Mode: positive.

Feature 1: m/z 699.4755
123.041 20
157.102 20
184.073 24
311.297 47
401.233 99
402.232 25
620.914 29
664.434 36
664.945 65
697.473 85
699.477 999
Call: Tentative composition C40H68NaO8+. A better scan would help confirm this. Observed at 9.5 min.
Assigned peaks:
- 311.297 C20H39O2+
- 157.102 C12H13+
- 123.041 C5H8NaO2+

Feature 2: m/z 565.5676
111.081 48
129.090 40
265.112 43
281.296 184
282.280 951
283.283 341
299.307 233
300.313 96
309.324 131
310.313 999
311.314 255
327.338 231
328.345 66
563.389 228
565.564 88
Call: Likely N-[2-(hexadecanoylamino)ethyl]octadecanamide, CCCCCCCCCCCCCCCCCC(=O)NCCNC(=O)CCCCCCCCCCCCCCC or a close isomer (C36H72N2O2, [M+H]+). Likely class: Fatty Acyls. Observed at 9.2 min.
Assigned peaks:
- 565.564 precursor
- 327.338 C20H43N2O+
- 310.313 C20H40NO+
- 299.307 C18H39N2O+
- 282.280 C18H36NO+
- 281.296 C18H37N2+
- 111.081 C7H11O+
Candidates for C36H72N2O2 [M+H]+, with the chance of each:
- N-[2-(hexadecanoylamino)ethyl]octadecanamide, CCCCCCCCCCCCCCCCCC(=O)NCCNC(=O)CCCCCCCCCCCCCCC: 0.73
- something else: 0.27

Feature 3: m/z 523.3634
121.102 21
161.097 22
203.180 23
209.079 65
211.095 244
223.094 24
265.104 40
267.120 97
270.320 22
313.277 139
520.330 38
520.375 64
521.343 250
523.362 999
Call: Ion formula C28H52NaO7+; adduct and structure open. Likely class: Glycerolipids. Observed at 9.1 min.
Assigned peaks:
- 523.362 precursor
- 313.277 C19H37O3+
- 223.094 C10H16NaO4+
- 211.095 C9H16NaO4+
- 209.079 C9H14NaO4+
- 161.097 C11H13O+
- 121.102 C9H13+

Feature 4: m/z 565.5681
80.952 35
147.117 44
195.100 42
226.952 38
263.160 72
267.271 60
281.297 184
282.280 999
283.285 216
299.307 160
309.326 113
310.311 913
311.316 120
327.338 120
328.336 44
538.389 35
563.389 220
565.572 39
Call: Likely N-[2-(hexadecanoylamino)ethyl]octadecanamide, CCCCCCCCCCCCCCCCCC(=O)NCCNC(=O)CCCCCCCCCCCCCCC or a close isomer (C36H72N2O2, [M+H]+). Observed at 9.2 min.
Assigned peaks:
- 565.572 precursor
- 327.338 C20H43N2O+
- 310.311 C20H40NO+
- 309.326 C20H41N2+
- 299.307 C18H39N2O+
- 282.280 C18H36NO+
- 281.297 C18H37N2+
- 267.271 C18H35O+
- 147.117 C11H15+
Candidates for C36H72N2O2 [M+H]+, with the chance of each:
- N-[2-(hexadecanoylamino)ethyl]octadecanamide, CCCCCCCCCCCCCCCCCC(=O)NCCNC(=O)CCCCCCCCCCCCCCC: 0.72
- something else: 0.28

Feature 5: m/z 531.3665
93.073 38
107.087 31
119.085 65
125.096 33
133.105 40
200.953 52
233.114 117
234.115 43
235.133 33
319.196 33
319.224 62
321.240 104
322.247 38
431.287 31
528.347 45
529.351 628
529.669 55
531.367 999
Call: Ion formula C30H52NaO6+; adduct and structure open. A better scan would help confirm this. Observed at 8.7 min.

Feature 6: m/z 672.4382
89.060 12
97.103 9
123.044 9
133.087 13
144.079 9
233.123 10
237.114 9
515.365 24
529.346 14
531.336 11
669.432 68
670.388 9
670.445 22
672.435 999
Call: By mass alone: 97.103 C7H13+, 89.060 C4H9O2+. Possible markers: 89.060 (polyethylene glycol unit). Observed at 8.9 min.

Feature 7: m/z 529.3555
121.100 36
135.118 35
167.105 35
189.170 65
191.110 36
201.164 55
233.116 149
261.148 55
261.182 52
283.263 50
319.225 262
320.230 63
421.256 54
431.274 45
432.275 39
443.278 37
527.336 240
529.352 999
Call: Tentative composition C30H50NaO6+. A better scan would help confirm this. Observed at 8.6 min.
Assigned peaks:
- 529.352 precursor
- 421.256 C22H38NaO6+
- 283.263 C18H35O2+
- 261.182 C15H26NaO2+
- 233.116 C12H18NaO3+
- 191.110 C12H15O2+
- 167.105 C8H16NaO2+
- 135.118 C10H15+

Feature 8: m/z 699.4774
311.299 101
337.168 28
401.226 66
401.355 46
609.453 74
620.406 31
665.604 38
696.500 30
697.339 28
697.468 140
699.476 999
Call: Candidate ion formulas, none certain: C42H68O6P+ (77% of fragment height). Observed at 9.6 min.

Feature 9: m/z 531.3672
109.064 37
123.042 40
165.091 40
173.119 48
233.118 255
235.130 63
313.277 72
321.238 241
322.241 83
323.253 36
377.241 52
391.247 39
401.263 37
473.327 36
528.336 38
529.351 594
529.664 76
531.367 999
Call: Ion C30H52NaO6+, likely [M+Na]+ of C30H52O6; structure open. Observed at 8.8 min.

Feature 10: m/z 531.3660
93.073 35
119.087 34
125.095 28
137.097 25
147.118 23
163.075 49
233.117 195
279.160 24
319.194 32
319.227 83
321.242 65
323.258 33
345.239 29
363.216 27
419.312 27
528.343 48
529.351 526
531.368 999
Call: Ion formula C30H52NaO6+; adduct and structure open. A better scan would help confirm this. Observed at 8.7 min.

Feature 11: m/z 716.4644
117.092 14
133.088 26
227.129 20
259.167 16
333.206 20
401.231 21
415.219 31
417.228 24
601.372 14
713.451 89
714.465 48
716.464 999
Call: Tentative composition C34H70NO12S+. A better scan would help confirm this. Observed at 8.9 min.
Assigned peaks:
- 716.464 precursor
- 601.372 C28H57O11S+
- 415.219 C17H35O11+
- 333.206 C20H29O4+
- 227.129 C12H19O4+
- 133.088 C6H13O3+
- 117.092 C6H13O2+

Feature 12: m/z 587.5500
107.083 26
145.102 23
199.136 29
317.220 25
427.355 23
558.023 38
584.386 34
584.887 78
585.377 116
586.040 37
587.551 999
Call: Ion formula C36H72N2NaO2+; adduct and structure open. This ion alone may not settle the call. Observed at 9.1 min.

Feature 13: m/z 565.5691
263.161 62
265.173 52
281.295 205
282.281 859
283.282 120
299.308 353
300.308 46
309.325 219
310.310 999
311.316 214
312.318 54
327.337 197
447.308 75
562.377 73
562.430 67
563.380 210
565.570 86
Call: Likely N-[2-(hexadecanoylamino)ethyl]octadecanamide, CCCCCCCCCCCCCCCCCC(=O)NCCNC(=O)CCCCCCCCCCCCCCC or a close isomer (C36H72N2O2, [M+H]+). Likely class: Fatty Acyls. Observed at 9.2 min.
Assigned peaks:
- 565.570 precursor
- 327.337 C20H43N2O+
- 310.310 C20H40NO+
- 309.325 C20H41N2+
- 299.308 C18H39N2O+
- 282.281 C18H36NO+
- 281.295 C18H37N2+
Candidates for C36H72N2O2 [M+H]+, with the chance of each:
- N-[2-(hexadecanoylamino)ethyl]octadecanamide, CCCCCCCCCCCCCCCCCC(=O)NCCNC(=O)CCCCCCCCCCCCCCC: 0.73
- something else: 0.27

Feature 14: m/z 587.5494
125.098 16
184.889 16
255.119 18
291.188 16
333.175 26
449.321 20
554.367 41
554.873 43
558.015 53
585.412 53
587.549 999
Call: Ion formula C36H72N2NaO2+; adduct and structure open. This ion alone may not settle the call. Observed at 9.6 min.

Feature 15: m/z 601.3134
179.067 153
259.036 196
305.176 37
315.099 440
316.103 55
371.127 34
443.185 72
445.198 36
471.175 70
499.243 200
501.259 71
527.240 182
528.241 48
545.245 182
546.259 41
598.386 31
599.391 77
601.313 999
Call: Ion C28H51NaO10P+, likely [M+Na]+ of C28H51O10P; structure open. Observed at 8.8 min.
Assigned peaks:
- 601.313 precursor
- 527.240 C24H41NaO9P+
- 471.175 C20H33NaO9P+
- 443.185 C19H33NaO8P+
- 371.127 C15H25NaO7P+
- 179.067 C8H12NaO3+

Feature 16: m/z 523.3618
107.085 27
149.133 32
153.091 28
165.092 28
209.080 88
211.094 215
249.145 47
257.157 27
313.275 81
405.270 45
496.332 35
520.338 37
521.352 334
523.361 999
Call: Tentative composition C28H52NaO7+. Observed at 9.1 min.

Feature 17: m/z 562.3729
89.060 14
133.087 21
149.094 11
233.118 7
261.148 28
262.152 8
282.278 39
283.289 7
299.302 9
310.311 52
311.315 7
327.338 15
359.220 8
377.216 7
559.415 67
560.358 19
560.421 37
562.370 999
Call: By mass alone: 89.060 C4H9O2+. Possible markers: 89.060 (polyethylene glycol unit). Observed at 9.0 min.

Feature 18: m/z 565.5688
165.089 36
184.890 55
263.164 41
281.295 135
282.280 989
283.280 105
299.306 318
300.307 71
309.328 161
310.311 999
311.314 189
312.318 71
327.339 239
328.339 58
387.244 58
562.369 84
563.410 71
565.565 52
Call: Likely N-[2-(hexadecanoylamino)ethyl]octadecanamide, CCCCCCCCCCCCCCCCCC(=O)NCCNC(=O)CCCCCCCCCCCCCCC or a close isomer (C36H72N2O2, [M+H]+). Observed at 9.5 min.
Assigned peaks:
- 565.565 precursor
- 327.339 C20H43N2O+
- 310.311 C20H40NO+
- 309.328 C20H41N2+
- 299.306 C18H39N2O+
- 283.280 C17H35N2O+
- 282.280 C18H36NO+
- 281.295 C18H37N2+
Candidates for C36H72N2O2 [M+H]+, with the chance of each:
- N-[2-(hexadecanoylamino)ethyl]octadecanamide, CCCCCCCCCCCCCCCCCC(=O)NCCNC(=O)CCCCCCCCCCCCCCC: 0.72
- something else: 0.28

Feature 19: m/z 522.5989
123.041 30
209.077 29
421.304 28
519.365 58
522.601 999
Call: Tentative composition C36H76N+. Observed at 9.3 min.

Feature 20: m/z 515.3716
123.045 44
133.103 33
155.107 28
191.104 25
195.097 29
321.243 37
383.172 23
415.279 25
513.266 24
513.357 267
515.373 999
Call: Candidate ion formulas, none certain: C27H51N2O7+ (85% of fragment height). Observed at 8.9 min.

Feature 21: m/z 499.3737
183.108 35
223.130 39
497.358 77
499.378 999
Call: Tentative composition C30H52NaO4+. A better scan would help confirm this. Observed at 9.3 min.

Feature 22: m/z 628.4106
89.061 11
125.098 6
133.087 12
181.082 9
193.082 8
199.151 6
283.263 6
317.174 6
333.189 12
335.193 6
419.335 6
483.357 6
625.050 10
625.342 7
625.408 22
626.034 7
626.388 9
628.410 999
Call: Tentative composition C30H62NO10S+. A better scan would help confirm this. Observed at 8.9 min.
Assigned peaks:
- 628.410 precursor
- 335.193 C16H31O5S+
- 317.174 C19H25O4+
- 283.263 C18H35O2+
- 133.087 C6H13O3+
- 125.098 C8H13O+
- 89.061 C4H9O2+

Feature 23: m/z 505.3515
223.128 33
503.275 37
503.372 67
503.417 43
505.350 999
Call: Tentative composition C30H49O6+. A better scan would help confirm this. Observed at 9.4 min.

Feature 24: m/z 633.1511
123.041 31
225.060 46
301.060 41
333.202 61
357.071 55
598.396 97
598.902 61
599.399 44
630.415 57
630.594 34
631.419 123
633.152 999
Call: Reads as siloxane background ion. A better scan would help confirm this. Observed at 9.6 min.

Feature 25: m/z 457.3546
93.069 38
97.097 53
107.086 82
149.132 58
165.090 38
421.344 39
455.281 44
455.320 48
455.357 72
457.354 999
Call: Tentative composition C26H49O6+. This ion alone may not settle the call. Observed at 8.6 min.

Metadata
Organism or sample type: Homo sapiens
Instrument: maXis
Study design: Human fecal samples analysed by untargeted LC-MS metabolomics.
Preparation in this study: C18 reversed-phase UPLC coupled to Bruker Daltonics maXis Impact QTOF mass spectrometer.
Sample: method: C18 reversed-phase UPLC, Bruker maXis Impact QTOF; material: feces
Dataset: ONR - Human- QTOF
